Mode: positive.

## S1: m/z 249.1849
Main peaks: [249.1849 [C16H25O2+ precursor] 193.1224 [C12H17O2+ (*c1cc(C(C)=O)cc(C(C)(C)C)c1O)] 137.0597 [C8H9O2+] 57.0706 [C4H9+ (*C(C)(C)C)]]
Annotation: Likely 3',5'-Bis(tert-butyl)-4'-hydroxyacetophenone, CC(=O)c1cc(C(C)(C)C)c(O)c(C(C)(C)C)c1 (C16H24O2, [M+H]+). tR 10.0 min.
Possible structures for C16H24O2 [M+H]+ (probability): 3',5'-Bis(tert-butyl)-4'-hydroxyacetophenone, CC(=O)c1cc(C(C)(C)C)c(O)c(C(C)(C)C)c1, p=0.76; 1-(3,5-ditert-butyl-2-hydroxyphenyl)ethanone, CC(=O)c1cc(C(C)(C)C)cc(C(C)(C)C)c1O, p=0.03; 7-tert-butyl-2,2,8-trimethyl-3,4-dihydrochromen-6-ol, Cc1c2c(cc(O)c1C(C)(C)C)CCC(C)(C)O2, p=0.03; something else, p=0.18

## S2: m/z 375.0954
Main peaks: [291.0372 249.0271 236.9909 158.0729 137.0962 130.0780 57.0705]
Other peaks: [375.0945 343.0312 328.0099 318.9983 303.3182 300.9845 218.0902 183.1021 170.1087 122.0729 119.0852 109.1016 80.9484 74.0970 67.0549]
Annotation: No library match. No formula scored well. Fragments with one fitting formula: 137.0962 C9H13O+, 109.1016 C8H13+, 74.0970 C4H12N+, 57.0705 C4H9+. tR 10.0 min.

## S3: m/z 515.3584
Main peaks: [277.2170 [C18H29O2+ (*CCOCCOc1ccc(C(C)(C)CC(C)(C)C)cc1)] 233.1901 [C16H25O+ (*CCOc1ccc(C(C)(C)CC(C)(C)C)cc1)] 165.0909 [C10H13O2+] 147.0803 [C10H11O+] 133.0862 121.0652 [C8H9O+] 89.0602 74.0969 57.0706 [C4H9+ (*C(C)(C)C)]]
Other peaks: [515.3583 [C28H51O8+ precursor] 319.0335 303.3401 209.1185 [C12H17O3+] 177.1116 159.1175 149.0967 [C10H13O+] 135.0802 [C9H11O+] 119.0305 111.1170 [C8H15+] 93.0701 [C7H9+] 87.0448 [C4H7O2+] 69.0710 [C5H9+]]
Annotation: Likely CC(C)(C)CC(C)(C)c1ccc(OCCOCCOCCOCCOCCOCCOCCO)cc1 (C28H50O8, [M+H]+). tR 10.0 min.
Possible structures for C28H50O8 [M+H]+ (probability): CC(C)(C)CC(C)(C)c1ccc(OCCOCCOCCOCCOCCOCCOCCO)cc1, p=0.71; something else, p=0.29

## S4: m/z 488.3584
Main peaks: [359.2065 277.2163 233.1900 [C16H25O+ (*CCOc1ccc(C(C)(C)CC(C)(C)C)cc1)] 165.0911 [C10H13O2+] 133.0861 121.0650 [C8H9O+] 89.0602 57.0706 [C4H9+ (*C(C)(C)C)]]
Other peaks: [209.1174 [C12H17O3+] 177.1123 147.0805 [C10H11O+] 93.0703 [C7H9+] 87.0446 [C4H7O2+] 74.0971]
Annotation: Likely CC(C)(C)CC(C)(C)c1ccc(OCCOCCOCCOCCOCCOCCO)cc1 (C26H46O7, [M+NH4]+). tR 10.0 min.
Possible structures for C26H46O7 [M+NH4]+ (probability): CC(C)(C)CC(C)(C)c1ccc(OCCOCCOCCOCCOCCOCCO)cc1, p=0.78; something else, p=0.22

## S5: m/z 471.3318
Main peaks: [277.2162 [C18H29O2+ (*CCOCCOc1ccc(C(C)(C)CC(C)(C)C)cc1)] 233.1901 [C16H25O+ (*CCOc1ccc(C(C)(C)CC(C)(C)C)cc1)] 165.0913 [C10H13O2+] 133.0860 121.0651 [C8H9O+] 89.0602 57.0706 [C4H9+ (*C(C)(C)C)]]
Other peaks: [471.3308 [C26H47O7+ precursor] 209.1171 [C12H17O3+] 177.1118 149.0964 147.0804 [C10H11O+] 119.0852 119.0494 93.0704 [C7H9+] 91.0544 87.0447 [C4H7O2+] 74.0968]
Annotation: Likely CC(C)(C)CC(C)(C)c1ccc(OCCOCCOCCOCCOCCOCCO)cc1 (C26H46O7, [M+H]+). tR 10.0 min.
Possible structures for C26H46O7 [M+H]+ (probability): CC(C)(C)CC(C)(C)c1ccc(OCCOCCOCCOCCOCCOCCO)cc1, p=0.77; something else, p=0.23

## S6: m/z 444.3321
Main peaks: [315.1801 277.2163 233.1902 [C16H25O+ (*CCOc1ccc(C(C)(C)CC(C)(C)C)cc1)] 209.1173 [C12H17O3+] 165.0911 [C10H13O2+] 133.0860 121.0650 [C8H9O+] 89.0602 57.0706 [C4H9+ (*C(C)(C)C)]]
Other peaks: [427.3054 271.1550 227.1275 177.1125 149.0961 147.0806 [C10H11O+] 119.0492 93.0702 [C7H9+] 87.0447 [C4H7O2+] 74.0970]
Annotation: Likely CC(C)(C)CC(C)(C)c1ccc(OCCOCCOCCOCCOCCO)cc1 (C24H42O6, [M+NH4]+). Class: Benzene and substituted derivatives. tR 10.0 min.
Possible structures for C24H42O6 [M+NH4]+ (probability): CC(C)(C)CC(C)(C)c1ccc(OCCOCCOCCOCCOCCO)cc1, p=0.77; something else, p=0.23

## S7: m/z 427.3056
Main peaks: [233.1900 [C16H25O+] 165.0912 [C10H13O2+] 133.0860 121.0650 [C8H9O+] 89.0602 57.0706 [C4H9+]]
Other peaks: [427.3014 315.1805 [C16H27O6+] 277.2166 [C18H29O2+] 236.9912 217.2224 209.1174 [C12H17O3+] 177.1121 147.0803 [C10H11O+] 135.0805 [C9H11O+] 119.0857 93.0704 [C7H9+] 91.0547 [C7H7+] 87.0446 [C4H7O2+]]
Annotation: [M+H]+ of C24H42O6; best candidate, uncertain: CC(C)(C)CC(C)(C)c1ccc(OCCOCCOCCOCCOCCO)cc1. tR 10.0 min.
Possible structures for C24H42O6 [M+H]+ (probability): CC(C)(C)CC(C)(C)c1ccc(OCCOCCOCCOCCOCCO)cc1, p=0.69; something else, p=0.31

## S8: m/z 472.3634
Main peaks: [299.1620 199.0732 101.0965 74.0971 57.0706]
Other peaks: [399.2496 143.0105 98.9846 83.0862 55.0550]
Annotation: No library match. No formula scored well. Fragments with one fitting formula: 101.0965 C6H13O+, 83.0862 C6H11+, 74.0971 C4H12N+. tR 10.1 min.

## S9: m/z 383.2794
Main peaks: [127.1120 [C8H15O+] 111.1172 [C8H15+] 69.0705 [C5H9+]]
Other peaks: [218.1224 163.1123 145.1225 [C8H17O2+] 129.0552 [C6H9O3+] 121.0653 [C8H9O+] 119.0858 113.0967 [C7H13O+] 111.0442 [C6H7O2+] 109.1017 [C8H13+] 107.0860 [C8H11+] 101.0600 [C5H9O2+] 93.0703 [C7H9+] 89.0603 83.0860 [C6H11+] 83.0499 [C5H7O+] 73.0654 71.0498 [C4H7O+] 57.0706 [C4H9+] 55.0550 [C4H7+]]
Annotation: Ion formula probably C22H39O5+. tR 10.1 min.

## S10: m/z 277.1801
Main peaks: [277.1804 [C17H25O3+ precursor] 235.1694 [C15H23O2+ loss of C2H2O] 179.1068 [C11H15O2+ loss of C6H10O] 57.0706 [C4H9+]]
Other peaks: [219.1393]
Annotation: Tentatively (2,6-ditert-butyl-4-formylphenyl) acetate, CC(=O)Oc1c(C(C)(C)C)cc(C=O)cc1C(C)(C)C or a related isomer (C17H24O3, [M+H]+). tR 10.1 min.
Possible structures for C17H24O3 [M+H]+ (probability): (2,6-ditert-butyl-4-formylphenyl) acetate, CC(=O)Oc1c(C(C)(C)C)cc(C=O)cc1C(C)(C)C, p=0.38; (2,4-ditert-butyl-6-formylphenyl) acetate, CC(=O)Oc1c(C=O)cc(C(C)(C)C)cc1C(C)(C)C, p=0.05; (3,6-ditert-butyl-2-formylphenyl) acetate, CC(=O)Oc1c(C(C)(C)C)ccc(C(C)(C)C)c1C=O, p=0.03; CC(=O)OC=C1C=C(C(C)(C)C)C(=O)C(C(C)(C)C)=C1, p=0.03; something else, p=0.51

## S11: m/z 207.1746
Main peaks: [207.1744 [C14H23O+ precursor] 115.9645 109.1015 [C8H13+ loss of C6H10O]]
Other peaks: [189.1643 [C14H21+ loss of H2O] 184.0016 163.1484 [C12H19+ loss of C2H4O] 151.1117 [C10H15O+ loss of C4H8] 151.0757 147.1170 [C11H15+ loss of C3H8O] 137.0962 [C9H13O+ loss of C5H10] 133.9751 133.1015 [C10H13+ loss of C4H10O] 123.1168 [C9H15+ loss of C5H8O] 123.0807 [C8H11O+ loss of C6H12] 121.1012 [C9H13+ loss of C5H10O] 119.0860 [C9H11+ loss of C5H12O] 111.0804 [C7H11O+ loss of C7H12] 107.0857 [C8H11+] 95.0860 [C7H11+] 83.0496 [C5H7O+] 81.0704 [C6H9+] 69.0705 [C5H9+]]
Annotation: Ion C14H23O+, likely [M+H]+ of C14H22O; structure open. tR 10.1 min.

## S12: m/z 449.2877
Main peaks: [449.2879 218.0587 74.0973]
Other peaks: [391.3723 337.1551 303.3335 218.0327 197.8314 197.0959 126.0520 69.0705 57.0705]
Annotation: Composition C24H42NaO6+; not identified further. This ion alone may not settle the call. tR 10.1 min.

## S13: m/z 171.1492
Main peaks: [171.1493 [C9H19N2O+ precursor] 89.0715 [C3H9N2O+ loss of C6H10] 83.0862 [C6H11+ loss of C3H8N2O] 72.0450 [C3H6NO+ loss of C6H13N]]
Other peaks: [156.0934 147.9453 143.0857 100.1124 55.0550 [C4H7+]]
Annotation: Ion C9H19N2O+, likely [M+H]+ of C9H18N2O; structure open. tR 10.2 min.
Possible structures for C9H18N2O [M+H]+ (probability): 3-Cyclohexyl-1,1-dimethylurea, CN(C)C(=O)NC1CCCCC1, p=0.14; something else, p=0.86

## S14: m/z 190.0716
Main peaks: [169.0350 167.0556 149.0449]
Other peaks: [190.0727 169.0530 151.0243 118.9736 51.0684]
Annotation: Likely siloxane background ion. tR 10.2 min.

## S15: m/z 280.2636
Main peaks: [280.2638 [C18H34NO+ precursor] 263.2373 [C18H31O+ loss of NH3] 245.2267 [C18H29+ loss of H2O + NH3] 161.1327 147.1170 [C11H15+] 133.1014 [C10H13+] 123.1171 [C9H15+] 121.1013 [C9H13+] 119.0858 [C9H11+] 109.1016 [C8H13+] 107.0861 [C8H11+] 100.0762 [C5H10NO+] 97.1016 [C7H13+] 95.0860 [C7H11+] 93.0704 [C7H9+] 83.0861 [C6H11+] 81.0705 [C6H9+] 71.0862 [C5H11+] 69.0706 [C5H9+] 67.0549 [C5H7+] 57.0706 [C4H9+] 55.0550 [C4H7+]]
Annotation: Tentatively the lipid FA 18:2 amide (C18H33NO, [M+H]+). tR 10.2 min.

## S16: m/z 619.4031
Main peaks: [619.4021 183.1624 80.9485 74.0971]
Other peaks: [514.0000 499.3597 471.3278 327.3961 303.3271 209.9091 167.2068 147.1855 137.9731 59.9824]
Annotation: Composition C30H60NaO11+; not identified further. This ion alone may not settle the call. Some main peaks are unassigned, so the spectrum may be mixed. tR 10.2 min.

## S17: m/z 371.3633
Main peaks: [217.0631 74.0970 [C4H12N+]]
Other peaks: [303.3285 293.8716 285.0110 210.9760 195.1170 161.0961 133.1008 109.1013 [C8H13+] 107.0859 95.0859 [C7H11+] 91.0576 81.0702 [C6H9+] 73.0470 57.0705 [C4H9+] 51.8961]
Annotation: Ion formula probably C22H47N2O2+. tR 10.2 min.

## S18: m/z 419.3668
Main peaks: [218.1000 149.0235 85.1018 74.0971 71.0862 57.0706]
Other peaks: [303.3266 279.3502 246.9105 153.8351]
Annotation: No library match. No formula scored well. Fragments with one fitting formula: 149.0235 C8H5O3+, 85.1018 C6H13+, 74.0971 C4H12N+, 71.0862 C5H11+. Often a marker: 149.0235 (phthalate); isomers are possible. tR 10.2 min.

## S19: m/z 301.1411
Main peaks: [301.1415 [C16H22NaO4+ precursor]]
Other peaks: [269.1549 245.0788 [C12H14NaO4+ loss of C4H8] 241.1597 213.1285 [C15H17O+ loss of CH5NaO3] 185.1324 [C14H17+] 185.0965 [C13H13O+] 175.1480 [C13H19+] 171.1164 159.1182 [C12H15+] 123.1176 [C9H15+] 121.1017 [C9H13+] 119.0850 [C9H11+] 95.0859 [C7H11+] 69.0705 [C5H9+] 57.0199 56.9912 55.0549 [C4H7+]]
Annotation: Ion formula probably C16H22NaO4+. tR 10.2 min.
Possible structures for C16H22O4 [M+Na]+ (probability): CC(C)=CCc1c(O)cc(O)c(C(=O)CC(C)C)c1O, p=0.05; CCC(C)C(=O)c1c(O)cc(O)c(CC=C(C)C)c1O, p=0.05; CC(C)=CCc1c(O)cc(O)c(C(=O)C(C)(C)C)c1O, p=0.03; something else, p=0.87

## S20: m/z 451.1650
Main peaks: [433.1517 395.1021 [C15H25O8P2+ loss of C4H8] 387.1927 377.0894 331.1306 175.0156 [C6H8O4P+] 165.0317 [C5H10O4P+] 117.0103 83.0497 [C5H7O+] 74.0971 57.0705 [C4H9+]]
Other peaks: [451.1629 [C19H33O8P2+ precursor] 331.0850 321.0297 [C11H15O7P2+] 313.1193 275.0674 231.0786 [C10H16O4P+] 181.0259 [C5H10O5P+] 147.1161 147.0206 [C5H8O3P+] 89.0607 [C4H9O2+] 82.9899 [H4O3P+]]
Annotation: Ion formula probably C19H33O8P2+. tR 10.3 min.

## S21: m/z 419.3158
Main peaks: [303.3233 216.8196 149.0235 [C8H5O3+] 85.1017 [C6H13+] 74.0970 71.0862 [C5H11+] 57.0706 [C4H9+]]
Other peaks: [357.1585 216.8451 167.0333 107.0856 [C8H11+] 95.0860 [C7H11+] 94.0263 81.9506]
Annotation: Ion C26H43O4+, likely [M+H]+ of C26H42O4; structure open. tR 10.3 min.
Possible structures for C26H42O4 [M+H]+ (probability): Diisononyl phthalate, CC(C)CCCCCCOC(=O)c1ccccc1C(=O)OCCCCCCC(C)C, p=0.30; Bis(3,5,5-trimethylhexyl) phthalate, CC(CCOC(=O)c1ccccc1C(=O)OCCC(C)CC(C)(C)C)CC(C)(C)C, p=0.05; bis(2,4-dimethylheptyl) benzene-1,2-dicarboxylate, CCCC(C)CC(C)COC(=O)c1ccccc1C(=O)OCC(C)CC(C)CCC, p=0.03; something else, p=0.62

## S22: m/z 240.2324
Main peaks: [240.2322 [C15H30NO+ precursor] 58.0659 [C3H8N+] 57.0706 [C4H9+]]
Other peaks: [220.1979 114.0562 109.1014 97.1020 [C7H13+] 95.0857 [C7H11+] 85.1014 [C6H13+] 83.0858 [C6H11+] 81.0702 [C6H9+] 71.0861 [C5H11+] 69.0705 [C5H9+] 50.9194]
Annotation: Ion C15H30NO+, likely [M+H]+ of C15H29NO; structure open. tR 10.3 min.

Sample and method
Source given for the study: environmental samples
MS platform: Q Exactive HF
Preparation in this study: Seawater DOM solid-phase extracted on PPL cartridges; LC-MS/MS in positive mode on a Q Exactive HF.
Setting: ocean cast 43
Method: LC-MS/MS positive mode, Q Exactive HF
Material: seawater dissolved organic matter
Extract: PPL solid-phase extraction
Title: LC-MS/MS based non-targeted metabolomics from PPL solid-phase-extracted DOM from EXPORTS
Keywords: DOM, LC-MS/MS
Repository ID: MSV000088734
